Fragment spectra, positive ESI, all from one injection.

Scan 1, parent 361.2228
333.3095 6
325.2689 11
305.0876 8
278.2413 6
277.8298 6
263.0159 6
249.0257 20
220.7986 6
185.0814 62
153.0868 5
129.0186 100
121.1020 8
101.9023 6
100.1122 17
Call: Low-mass fragments fit 129.0186 C5H5O4+, 121.1020 C9H13+, 100.1122 C6H14N+. Formula: undetermined. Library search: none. It comes off at 7.1 min.

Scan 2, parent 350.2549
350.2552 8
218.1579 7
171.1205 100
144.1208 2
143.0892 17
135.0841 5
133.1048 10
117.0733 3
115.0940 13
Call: Candidate ion formulas, none certain: C18H40NOS2+ (83% of fragment height). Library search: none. It comes off at 6.5 min.

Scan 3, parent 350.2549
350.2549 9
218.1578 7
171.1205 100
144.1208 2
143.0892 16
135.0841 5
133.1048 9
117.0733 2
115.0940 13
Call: Candidate ion formulas, none certain: C18H40NOS2+ (83% of fragment height). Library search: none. It comes off at 6.8 min.

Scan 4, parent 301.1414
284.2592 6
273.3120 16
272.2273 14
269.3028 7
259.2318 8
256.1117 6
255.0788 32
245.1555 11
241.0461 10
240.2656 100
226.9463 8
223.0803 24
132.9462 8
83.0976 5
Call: Ion formula C16H22NaO4+; adduct and structure open. This ion alone may not settle the call. Some main peaks are unassigned, so the spectrum may be mixed. It comes off at 7.2 min.

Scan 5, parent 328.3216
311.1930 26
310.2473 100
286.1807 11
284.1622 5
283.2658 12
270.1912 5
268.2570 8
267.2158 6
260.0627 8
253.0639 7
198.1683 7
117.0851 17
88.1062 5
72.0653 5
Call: Best ion formula, uncertain: C20H42NO2+. Some main peaks are unassigned, so the spectrum may be mixed. It comes off at 7.5 min.

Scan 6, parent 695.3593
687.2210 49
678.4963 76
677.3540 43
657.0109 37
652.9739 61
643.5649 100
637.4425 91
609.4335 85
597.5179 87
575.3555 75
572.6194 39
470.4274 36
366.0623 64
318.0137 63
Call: Best ion formula, uncertain: C35H57N2O8P2+. This ion alone may not settle the call. Some main peaks are unassigned, so the spectrum may be mixed. It comes off at 8.0 min.

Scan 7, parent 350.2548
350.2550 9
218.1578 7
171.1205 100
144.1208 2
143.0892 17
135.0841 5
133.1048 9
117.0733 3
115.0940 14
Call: Candidate ion formulas, none certain: C18H40NOS2+ (83% of fragment height). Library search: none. It comes off at 7.4 min.

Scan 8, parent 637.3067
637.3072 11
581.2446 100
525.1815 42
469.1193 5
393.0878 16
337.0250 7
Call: Best ion formula, uncertain: C33H51O8P2+. This ion alone may not settle the call. (p = 0.67). It comes off at 8.1 min.
Annotated peaks: 637.3072 = C33H51O8P2+ (precursor) | 581.2446 = C29H43O8P2+ (C4H8 lost) | 525.1815 = C25H35O8P2+ | 469.1193 = C21H27O8P2+ | 393.0878 = C15H23O8P2+ | 337.0250 = C11H15O8P2+

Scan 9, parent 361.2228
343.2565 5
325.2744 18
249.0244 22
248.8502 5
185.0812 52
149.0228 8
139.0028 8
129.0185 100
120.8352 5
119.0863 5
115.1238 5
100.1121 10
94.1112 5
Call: Likely Tributyl citrate, CCCCOC(=O)CC(O)(CC(=O)OCCCC)C(=O)OCCCC (C18H32O7, [M+H]+). (p = 0.86). It comes off at 7.3 min.
Annotated peaks: 185.0812 = C9H13O4+ | 129.0185 = C5H5O4+ | 119.0863 = C9H11+
Chance of each structure for C18H32O7 [M+H]+: Tributyl citrate, CCCCOC(=O)CC(O)(CC(=O)OCCCC)C(=O)OCCCC (0.86) | other (0.14)

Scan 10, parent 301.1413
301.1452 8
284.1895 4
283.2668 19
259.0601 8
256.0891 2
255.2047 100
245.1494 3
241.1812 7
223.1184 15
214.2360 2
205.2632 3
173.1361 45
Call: Best ion formula, uncertain: C16H22NaO4+. A better scan would help confirm this. Some main peaks are unassigned, so the spectrum may be mixed. It comes off at 6.8 min.

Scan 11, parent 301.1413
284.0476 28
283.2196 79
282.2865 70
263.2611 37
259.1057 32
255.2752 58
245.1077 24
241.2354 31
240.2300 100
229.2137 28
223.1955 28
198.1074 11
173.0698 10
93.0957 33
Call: Ion formula C16H22NaO4+; adduct and structure open. This ion alone may not settle the call. Some main peaks are unassigned, so the spectrum may be mixed. It comes off at 7.4 min.

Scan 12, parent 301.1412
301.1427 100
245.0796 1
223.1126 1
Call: C16H22NaO4+; most likely C16H22O4 as [M+Na]+. No structure assigned. This ion alone may not settle the call. (p = 0.74). It comes off at 7.6 min.
Annotated peaks: 301.1427 = C16H22NaO4+ (precursor) | 245.0796 = C12H14NaO4+ (C4H8 lost) | 223.1126 = C16H15O+ (H7NaO3 lost)

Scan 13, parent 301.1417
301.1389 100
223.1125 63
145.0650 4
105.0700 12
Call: Low-mass fragments fit 105.0700 C8H9+. Candidate ion formulas, none certain: C16H22NaO4+ (89% of fragment height). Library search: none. It comes off at 8.7 min.

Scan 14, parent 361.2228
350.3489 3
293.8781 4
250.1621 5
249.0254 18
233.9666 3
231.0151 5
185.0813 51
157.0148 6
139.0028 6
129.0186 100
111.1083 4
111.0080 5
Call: Likely Tributyl citrate, CCCCOC(=O)CC(O)(CC(=O)OCCCC)C(=O)OCCCC (C18H32O7, [M+H]+). (p = 0.89). It comes off at 6.5 min.
Annotated peaks: 185.0813 = C9H13O4+ | 129.0186 = C5H5O4+ | 111.0080 = C5H3O3+
Chance of each structure for C18H32O7 [M+H]+: Tributyl citrate, CCCCOC(=O)CC(O)(CC(=O)OCCCC)C(=O)OCCCC (0.89) | other (0.11)

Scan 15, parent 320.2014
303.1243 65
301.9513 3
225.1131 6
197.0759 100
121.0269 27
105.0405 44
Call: Ion formula C22H26NO+; adduct and structure open. A better scan would help confirm this. Some main peaks are unassigned, so the spectrum may be mixed. It comes off at 7.2 min.

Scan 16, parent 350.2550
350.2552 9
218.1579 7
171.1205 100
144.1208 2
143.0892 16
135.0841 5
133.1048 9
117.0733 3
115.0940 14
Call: Candidate ion formulas, none certain: C18H40NOS2+ (83% of fragment height). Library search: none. It comes off at 8.5 min.

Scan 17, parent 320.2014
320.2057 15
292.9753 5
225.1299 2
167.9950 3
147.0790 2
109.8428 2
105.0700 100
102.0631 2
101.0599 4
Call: C22H26NO+; most likely C22H22O as [M+NH4]+. No structure assigned. (p = 0.73). It comes off at 7.4 min.
Annotated peaks: 320.2057 = C22H26NO+ (precursor) | 105.0700 = C8H9+
Chance of each structure for C22H22O [M+NH4]+: 3,5-bis(1-phenylethyl)phenol, CC(c1ccccc1)c1cc(O)cc(C(C)c2ccccc2)c1 (0.08) | 3,4-bis(1-phenylethyl)phenol, CC(c1ccccc1)c1ccc(O)cc1C(C)c1ccccc1 (0.04) | other (0.88)

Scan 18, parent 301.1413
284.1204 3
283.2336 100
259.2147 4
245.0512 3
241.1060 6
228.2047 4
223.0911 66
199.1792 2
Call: Best ion formula, uncertain: C16H22NaO4+. A better scan would help confirm this. Some main peaks are unassigned, so the spectrum may be mixed. It comes off at 8.5 min.

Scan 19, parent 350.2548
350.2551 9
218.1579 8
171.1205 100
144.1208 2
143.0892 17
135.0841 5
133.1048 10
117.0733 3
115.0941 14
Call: Candidate ion formulas, none certain: C18H40NOS2+ (82% of fragment height). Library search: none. It comes off at 7.2 min.

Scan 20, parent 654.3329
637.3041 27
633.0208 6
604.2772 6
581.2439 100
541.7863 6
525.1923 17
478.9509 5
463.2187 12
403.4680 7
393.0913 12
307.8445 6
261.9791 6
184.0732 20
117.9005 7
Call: C33H54NO8P2+; most likely C33H50O8P2 as [M+NH4]+. No structure assigned. A better scan would help confirm this. (p = 0.73). It comes off at 8.2 min.
Annotated peaks: 581.2439 = C29H43O8P2+ (C4H11N lost) | 463.2187 = C25H37O4P2+ | 393.0913 = C18H21NO5P2+• | 184.0732 = C5H15NO4P+
Chance of each structure for C33H50O8P2 [M+NH4]+: CC(C)(C)c1ccc(OP2(=O)OCC3(CO2)COP(=O)(Oc2ccc(C(C)(C)C)cc2C(C)(C)C)OC3)c(C(C)(C)C)c1 (0.28) | other (0.72)

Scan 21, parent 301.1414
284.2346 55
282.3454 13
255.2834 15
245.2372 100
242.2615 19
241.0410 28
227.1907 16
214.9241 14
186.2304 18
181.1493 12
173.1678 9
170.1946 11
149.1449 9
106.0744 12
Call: Ion formula C16H22NaO4+; adduct and structure open. This ion alone may not settle the call. Some main peaks are unassigned, so the spectrum may be mixed. It comes off at 7.8 min.

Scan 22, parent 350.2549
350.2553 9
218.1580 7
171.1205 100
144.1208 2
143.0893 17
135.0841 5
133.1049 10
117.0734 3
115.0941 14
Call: Candidate ion formulas, none certain: C18H40NOS2+ (83% of fragment height). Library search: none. It comes off at 7.0 min.

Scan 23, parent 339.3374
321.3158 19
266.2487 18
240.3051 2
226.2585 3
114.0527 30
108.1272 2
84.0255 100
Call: Ion formula C21H43N2O+; adduct and structure open. A better scan would help confirm this. Some main peaks are unassigned, so the spectrum may be mixed. It comes off at 6.8 min.

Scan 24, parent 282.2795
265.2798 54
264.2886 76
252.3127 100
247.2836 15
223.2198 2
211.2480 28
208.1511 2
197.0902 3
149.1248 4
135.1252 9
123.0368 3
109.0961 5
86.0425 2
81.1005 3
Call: Best ion formula, uncertain: C18H36NO+. A better scan would help confirm this. Some main peaks are unassigned, so the spectrum may be mixed. It comes off at 8.4 min.

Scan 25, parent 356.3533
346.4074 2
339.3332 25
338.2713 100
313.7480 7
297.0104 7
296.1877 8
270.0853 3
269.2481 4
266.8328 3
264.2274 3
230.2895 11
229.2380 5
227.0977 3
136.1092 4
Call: Best ion formula, uncertain: C22H46NO2+. It comes off at 8.6 min.

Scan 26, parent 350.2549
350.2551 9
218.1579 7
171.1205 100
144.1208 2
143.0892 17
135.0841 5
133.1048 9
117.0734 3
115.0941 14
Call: Candidate ion formulas, none certain: C18H40NOS2+ (83% of fragment height). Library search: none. It comes off at 7.9 min.

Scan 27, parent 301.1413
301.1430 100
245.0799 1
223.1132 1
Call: Best ion formula, uncertain: C16H22NaO4+. A better scan would help confirm this. (p = 0.74). It comes off at 6.8 min.
Annotated peaks: 301.1430 = C16H22NaO4+ (precursor) | 245.0799 = C12H14NaO4+ (C4H8 lost) | 223.1132 = C16H15O+ (H7NaO3 lost)
Chance of each structure for C16H22O4 [M+Na]+: Dibutyl phthalate, CCCCOC(=O)c1ccccc1C(=O)OCCCC (0.11) | other (0.89)

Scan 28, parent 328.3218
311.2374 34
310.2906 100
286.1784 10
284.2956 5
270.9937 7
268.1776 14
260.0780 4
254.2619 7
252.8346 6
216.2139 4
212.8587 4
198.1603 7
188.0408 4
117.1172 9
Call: Best ion formula, uncertain: C20H42NO2+. Some main peaks are unassigned, so the spectrum may be mixed. It comes off at 7.1 min.

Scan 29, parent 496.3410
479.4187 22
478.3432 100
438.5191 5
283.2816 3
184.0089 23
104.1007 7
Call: Ion formula C24H51NO7P+; adduct and structure open. A better scan would help confirm this. Some main peaks are unassigned, so the spectrum may be mixed. It comes off at 8.0 min.

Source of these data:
Organism: Homo sapiens
MS platform: LTQ Orbitrap Velos
Material: cultured cells (lipid extract)
Strain: HEK293T cell line
Method: positive ion mode lipidomics, LC-MS/MS
Genotype: ZIKV NS4B expression
Study: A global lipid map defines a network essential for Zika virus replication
Keywords: lipidomics, Zika virus
